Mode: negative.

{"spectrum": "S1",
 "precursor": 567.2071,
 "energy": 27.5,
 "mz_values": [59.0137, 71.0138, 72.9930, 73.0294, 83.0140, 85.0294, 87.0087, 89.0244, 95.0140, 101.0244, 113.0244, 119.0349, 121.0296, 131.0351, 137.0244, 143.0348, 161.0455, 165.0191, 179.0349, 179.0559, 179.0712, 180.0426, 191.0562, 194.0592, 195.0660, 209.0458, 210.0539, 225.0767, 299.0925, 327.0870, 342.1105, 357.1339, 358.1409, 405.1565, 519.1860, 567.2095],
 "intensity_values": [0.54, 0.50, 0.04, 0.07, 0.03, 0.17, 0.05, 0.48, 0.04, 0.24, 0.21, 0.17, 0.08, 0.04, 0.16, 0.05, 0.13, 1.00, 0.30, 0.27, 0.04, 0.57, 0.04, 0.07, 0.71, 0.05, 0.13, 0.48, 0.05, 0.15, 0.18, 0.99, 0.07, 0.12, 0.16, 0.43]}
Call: Losses from the precursor: C6H10O5 to 405.1565. Candidate ion formulas, none certain: C27H35O13- (score 0.63, explains 100%); C20H40O16P- (score 0.29, explains 100%). Under C27H35O13-: fragment formulas: 519.1860 C26H31O11-, 405.1565 C21H25O8-, 357.1339 C20H21O6-, 327.0870 C18H15O6-, 299.0925 C17H15O5-, 225.0767 C11H13O5-, 209.0458 C10H9O5-, 195.0660 C10H11O4-, 191.0562 C7H11O6-, 179.0712 C10H11O3-, 179.0559 C6H11O6-, 179.0349 C9H7O4-, 165.0191 C8H5O4-, 161.0455 C6H9O5-, 143.0348 C6H7O4-, 137.0244 C7H5O3-, 121.0296 C7H5O2-, 119.0349 C4H7O4-, 113.0244 C5H5O3-, 101.0244 C4H5O3-, 95.0140 C5H3O2-, 89.0244 C3H5O3-, 87.0087 C3H3O3-, 85.0294 C4H5O2-, 73.0294 C3H5O2-, 72.9930 C2HO3-, 71.0138 C3H3O2-, 59.0137 C2H3O2-.

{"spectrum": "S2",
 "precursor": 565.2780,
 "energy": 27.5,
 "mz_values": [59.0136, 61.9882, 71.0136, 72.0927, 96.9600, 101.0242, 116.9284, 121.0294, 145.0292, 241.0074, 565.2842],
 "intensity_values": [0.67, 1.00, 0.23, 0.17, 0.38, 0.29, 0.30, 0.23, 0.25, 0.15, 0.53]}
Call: Low-mass fragments fit 101.0242 C4H5O3-, 71.0136 C3H3O2-, 59.0136 C2H3O2-.

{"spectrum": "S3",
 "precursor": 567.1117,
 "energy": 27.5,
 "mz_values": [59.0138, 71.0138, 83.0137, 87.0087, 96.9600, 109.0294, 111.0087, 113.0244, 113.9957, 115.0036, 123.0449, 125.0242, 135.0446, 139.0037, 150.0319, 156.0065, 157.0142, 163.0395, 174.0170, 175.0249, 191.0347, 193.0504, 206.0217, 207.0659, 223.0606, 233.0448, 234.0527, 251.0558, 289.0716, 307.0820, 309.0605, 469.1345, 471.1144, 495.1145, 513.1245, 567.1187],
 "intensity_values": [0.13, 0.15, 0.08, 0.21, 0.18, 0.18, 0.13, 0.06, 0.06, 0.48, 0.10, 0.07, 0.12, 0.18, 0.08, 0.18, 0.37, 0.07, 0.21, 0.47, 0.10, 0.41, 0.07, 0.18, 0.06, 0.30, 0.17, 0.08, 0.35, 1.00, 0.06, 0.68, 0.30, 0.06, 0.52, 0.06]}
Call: Losses from the precursor: H3PO4 to 469.1345. Low-mass fragments fit 115.0036 C4H3O4-, 113.0244 C5H5O3-, 111.0087 C5H3O3-, 87.0087 C3H3O3-, 83.0137 C4H3O2-, 71.0138 C3H3O2-, 59.0138 C2H3O2-.

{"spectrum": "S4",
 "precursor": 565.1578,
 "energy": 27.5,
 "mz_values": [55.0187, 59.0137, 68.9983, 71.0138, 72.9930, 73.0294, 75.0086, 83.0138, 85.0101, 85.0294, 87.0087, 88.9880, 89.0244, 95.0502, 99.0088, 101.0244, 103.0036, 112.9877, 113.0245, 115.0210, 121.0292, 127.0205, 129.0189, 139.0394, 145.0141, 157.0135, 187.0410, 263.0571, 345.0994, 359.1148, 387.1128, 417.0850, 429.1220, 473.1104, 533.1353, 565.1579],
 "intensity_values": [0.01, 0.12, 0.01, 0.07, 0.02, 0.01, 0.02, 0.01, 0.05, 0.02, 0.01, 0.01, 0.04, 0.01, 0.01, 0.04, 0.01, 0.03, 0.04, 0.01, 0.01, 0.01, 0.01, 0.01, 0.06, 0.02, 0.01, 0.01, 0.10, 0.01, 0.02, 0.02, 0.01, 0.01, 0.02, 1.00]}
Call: Low-mass fragments fit 113.0245 C5H5O3-, 103.0036 C3H3O4-, 101.0244 C4H5O3-, 99.0088 C4H3O3-, 89.0244 C3H5O3-, 87.0087 C3H3O3-, 85.0294 C4H5O2-, 83.0138 C4H3O2-, 75.0086 C2H3O3-, 73.0294 C3H5O2-, 72.9930 C2HO3-, 71.0138 C3H3O2-, 59.0137 C2H3O2-, 55.0187 C3H3O-. Commonly read as 113.0245 (hexuronic acid or hexose fragment), 89.0244 (lactate), though other structures fit.

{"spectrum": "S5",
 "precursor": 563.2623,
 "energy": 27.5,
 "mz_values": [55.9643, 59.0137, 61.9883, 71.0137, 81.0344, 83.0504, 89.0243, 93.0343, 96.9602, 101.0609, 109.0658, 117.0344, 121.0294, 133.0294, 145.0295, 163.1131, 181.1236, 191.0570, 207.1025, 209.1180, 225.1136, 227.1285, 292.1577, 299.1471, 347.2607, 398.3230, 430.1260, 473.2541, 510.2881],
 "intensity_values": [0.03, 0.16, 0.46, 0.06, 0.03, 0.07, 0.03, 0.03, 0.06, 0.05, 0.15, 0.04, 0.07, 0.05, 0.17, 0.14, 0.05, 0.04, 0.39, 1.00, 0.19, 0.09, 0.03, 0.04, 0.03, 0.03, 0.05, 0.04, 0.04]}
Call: Low-mass fragments fit 163.1131 C11H15O-, 101.0609 C5H9O2-, 83.0504 C5H7O-, 71.0137 C3H3O2-, 59.0137 C2H3O2-. Candidate ion formulas, none certain: C28H39N2O10- (score 0.14, explains 97%).

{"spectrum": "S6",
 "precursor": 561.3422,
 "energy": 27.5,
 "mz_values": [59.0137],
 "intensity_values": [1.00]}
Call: Ion C32H49O8-, likely [M-H]- of C32H50O8; structure open. Estimated probability 0.70.
Chance of each structure for C32H50O8 [M-H]-: Hemslecin A, CC(=O)OC(C)(C)CCC(=O)C(C)(O)C1C(O)CC2(C)C3CC=C4C(CC(O)C(O)C4(C)C)C3(C)C(=O)CC12C, p=0.16 | other, p=0.84
Peak formulas, by exact mass: 59.0137 C2H3O2-

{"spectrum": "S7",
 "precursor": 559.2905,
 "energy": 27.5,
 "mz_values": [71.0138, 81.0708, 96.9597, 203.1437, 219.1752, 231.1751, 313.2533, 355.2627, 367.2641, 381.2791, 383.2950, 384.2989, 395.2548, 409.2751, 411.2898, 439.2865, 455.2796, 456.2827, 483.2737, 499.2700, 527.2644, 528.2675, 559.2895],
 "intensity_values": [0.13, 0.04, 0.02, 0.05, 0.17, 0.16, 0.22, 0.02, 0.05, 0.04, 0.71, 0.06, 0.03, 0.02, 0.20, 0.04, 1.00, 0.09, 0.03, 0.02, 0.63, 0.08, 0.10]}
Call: Tentative composition C31H43O9-. Estimated probability 0.87.
Peak formulas, by exact mass: 71.0138 C3H3O2- | 81.0708 C6H9- | 203.1437 C14H19O- | 219.1752 C15H23O- | 231.1751 C16H23O- | 313.2533 C22H33O- | 367.2641 C25H35O2- | 383.2950 C26H39O2- | 411.2898 C27H39O3- | 439.2865 C28H39O4- | 455.2796 C28H39O5- | 527.2644 C30H39O8- | 559.2895 precursor

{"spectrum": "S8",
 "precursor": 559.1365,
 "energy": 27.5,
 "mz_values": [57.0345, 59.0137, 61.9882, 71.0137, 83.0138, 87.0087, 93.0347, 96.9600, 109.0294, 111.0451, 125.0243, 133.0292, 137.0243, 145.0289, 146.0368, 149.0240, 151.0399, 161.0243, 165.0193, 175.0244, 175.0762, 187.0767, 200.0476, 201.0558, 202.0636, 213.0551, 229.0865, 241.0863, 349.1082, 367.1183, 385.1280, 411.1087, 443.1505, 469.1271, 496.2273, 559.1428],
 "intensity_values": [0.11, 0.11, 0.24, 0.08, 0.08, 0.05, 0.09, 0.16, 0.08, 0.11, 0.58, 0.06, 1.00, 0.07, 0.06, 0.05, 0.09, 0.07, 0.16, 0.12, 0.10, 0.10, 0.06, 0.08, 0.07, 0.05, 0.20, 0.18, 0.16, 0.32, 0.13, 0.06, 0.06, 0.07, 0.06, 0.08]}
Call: Low-mass fragments fit 93.0347 C6H5O-, 87.0087 C3H3O3-, 83.0138 C4H3O2-, 71.0137 C3H3O2-, 59.0137 C2H3O2-, 57.0345 C3H5O-. Candidate ion formulas, none certain: C29H23N2O10- (score 0.14, explains 91%).

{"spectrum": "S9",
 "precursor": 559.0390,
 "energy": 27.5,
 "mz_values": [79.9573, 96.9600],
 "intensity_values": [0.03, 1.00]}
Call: Likely inorganic or metal-containing ion. Estimated probability 0.80.

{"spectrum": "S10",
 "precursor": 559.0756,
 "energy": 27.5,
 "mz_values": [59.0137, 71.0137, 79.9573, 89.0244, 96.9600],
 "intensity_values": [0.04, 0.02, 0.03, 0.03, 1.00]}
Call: Likely inorganic or metal-containing ion. Estimated probability 0.80.

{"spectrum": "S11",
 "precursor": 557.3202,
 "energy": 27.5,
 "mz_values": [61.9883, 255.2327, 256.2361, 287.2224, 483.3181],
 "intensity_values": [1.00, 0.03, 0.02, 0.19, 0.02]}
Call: Candidate ion formulas, none certain: C26H45N4O9- (score 0.11, explains 85%).

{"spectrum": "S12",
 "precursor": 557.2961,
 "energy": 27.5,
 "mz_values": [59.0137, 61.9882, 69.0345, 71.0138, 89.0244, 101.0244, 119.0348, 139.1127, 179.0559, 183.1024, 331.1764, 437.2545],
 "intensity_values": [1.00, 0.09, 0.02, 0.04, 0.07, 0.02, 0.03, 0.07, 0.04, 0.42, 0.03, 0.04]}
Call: Tentative composition C28H45O11-. Estimated probability 0.66.
Peak formulas, by exact mass: 59.0137 C2H3O2- | 89.0244 C3H5O3- | 139.1127 C9H15O- | 183.1024 C10H15O3-

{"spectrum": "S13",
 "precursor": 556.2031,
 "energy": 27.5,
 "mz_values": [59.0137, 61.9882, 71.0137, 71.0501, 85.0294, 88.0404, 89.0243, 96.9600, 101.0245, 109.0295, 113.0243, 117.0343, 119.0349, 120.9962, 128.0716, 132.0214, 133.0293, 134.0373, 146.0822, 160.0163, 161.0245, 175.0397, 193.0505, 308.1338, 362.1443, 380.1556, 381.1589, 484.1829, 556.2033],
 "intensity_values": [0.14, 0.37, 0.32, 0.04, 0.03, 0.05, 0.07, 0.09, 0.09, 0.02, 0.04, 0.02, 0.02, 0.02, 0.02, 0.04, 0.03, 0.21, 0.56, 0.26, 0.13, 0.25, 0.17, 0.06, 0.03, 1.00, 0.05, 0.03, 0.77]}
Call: Candidate ion formulas, none certain: C25H34NO13- (score 0.86, explains 93%). Under C25H34NO13-: peaks explained: 380.1556 C15H26NO10-, 193.0505 C10H9O4-, 175.0397 C10H7O3-, 161.0245 C9H5O3-, 146.0822 C6H12NO3-, 101.0245 C4H5O3-, 89.0243 C3H5O3-, 88.0404 C3H6NO2-, 71.0501 C4H7O-, 71.0137 C3H3O2-, 59.0137 C2H3O2-.

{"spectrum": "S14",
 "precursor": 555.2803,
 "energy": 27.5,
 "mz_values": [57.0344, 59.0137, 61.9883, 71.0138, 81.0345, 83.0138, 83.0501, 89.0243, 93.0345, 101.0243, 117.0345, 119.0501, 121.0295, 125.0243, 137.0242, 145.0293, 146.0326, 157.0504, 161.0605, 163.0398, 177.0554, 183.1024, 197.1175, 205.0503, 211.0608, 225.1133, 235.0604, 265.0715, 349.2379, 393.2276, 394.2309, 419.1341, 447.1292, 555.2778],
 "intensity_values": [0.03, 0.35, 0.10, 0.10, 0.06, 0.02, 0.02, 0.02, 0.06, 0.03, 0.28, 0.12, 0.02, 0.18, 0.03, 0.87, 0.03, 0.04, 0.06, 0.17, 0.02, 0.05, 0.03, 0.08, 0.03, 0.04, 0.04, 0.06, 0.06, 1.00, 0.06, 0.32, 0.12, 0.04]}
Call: Tentative composition C28H43O11-. Likely class: Prenol lipids. Estimated probability 0.83.
Peak formulas, by exact mass: 59.0137 C2H3O2- | 71.0138 C3H3O2- | 81.0345 C5H5O- | 93.0345 C6H5O- | 117.0345 C8H5O- | 119.0501 C8H7O- | 125.0243 C6H5O3- | 145.0293 C9H5O2- | 161.0605 C10H9O2- | 163.0398 C9H7O3- | 183.1024 C10H15O3- | 205.0503 C11H9O4- | 265.0715 C13H13O6- | 349.2379 C21H33O4- | 393.2276 C22H33O6- | 555.2778 precursor

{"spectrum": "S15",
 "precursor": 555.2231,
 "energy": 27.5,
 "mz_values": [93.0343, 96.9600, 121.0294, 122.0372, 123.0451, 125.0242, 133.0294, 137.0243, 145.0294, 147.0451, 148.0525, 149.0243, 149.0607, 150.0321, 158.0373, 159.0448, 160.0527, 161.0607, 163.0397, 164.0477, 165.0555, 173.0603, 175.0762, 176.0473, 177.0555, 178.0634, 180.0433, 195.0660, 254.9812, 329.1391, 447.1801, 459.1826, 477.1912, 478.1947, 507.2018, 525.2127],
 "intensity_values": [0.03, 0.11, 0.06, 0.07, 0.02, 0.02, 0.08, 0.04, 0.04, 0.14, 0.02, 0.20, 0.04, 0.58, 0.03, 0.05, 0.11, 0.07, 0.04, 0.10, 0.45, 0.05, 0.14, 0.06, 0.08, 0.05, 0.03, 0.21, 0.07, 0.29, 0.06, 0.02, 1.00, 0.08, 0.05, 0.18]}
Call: [M-H]- of C30H36O10; a weak lead is COc1cc(CC2COC(c3ccc(OC(CO)C(O)c4ccc(O)c(OC)c4)c(OC)c3)C2CO)ccc1O or something close to it. Estimated probability 0.50.
Chance of each structure for C30H36O10 [M-H]-: COc1cc(CC2COC(c3ccc(OC(CO)C(O)c4ccc(O)c(OC)c4)c(OC)c3)C2CO)ccc1O, p=0.19 | COc1cc(C(O)C(CO)Oc2ccc(CC3COC(c4ccc(O)c(OC)c4)C3CO)cc2OC)ccc1O, p=0.03 | other, p=0.78
Peak formulas, by exact mass: 121.0294 C7H5O2- | 133.0294 C8H5O2- | 145.0294 C9H5O2- | 147.0451 C9H7O2- | 149.0243 C8H5O3- | 150.0321 C8H6O3-• | 159.0448 C10H7O2- | 160.0527 C10H8O2-• | 161.0607 C10H9O2- | 165.0555 C9H9O3- | 173.0603 C11H9O2- | 175.0762 C11H11O2- | 177.0555 C10H9O3- | 195.0660 C10H11O4- | 329.1391 C19H21O5- | 447.1801 C27H27O6- | 477.1912 C28H29O7- | 507.2018 C29H31O8- | 525.2127 C29H33O9-

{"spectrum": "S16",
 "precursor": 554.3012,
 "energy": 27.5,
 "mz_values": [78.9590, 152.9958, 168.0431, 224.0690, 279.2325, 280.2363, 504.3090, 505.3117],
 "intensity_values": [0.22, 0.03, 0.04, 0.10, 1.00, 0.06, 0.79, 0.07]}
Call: Likely the lipid LPC 18:2 (C26H50NO7P, [M+Cl]-). Estimated probability 0.71.
Peak formulas, by exact mass: 279.2325 C18H31O2-

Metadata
Study organism: Salix chienii
MS platform: Q Exactive
Study: Reference metabolome of Salix chienii, several tissues, redundant spectra removed
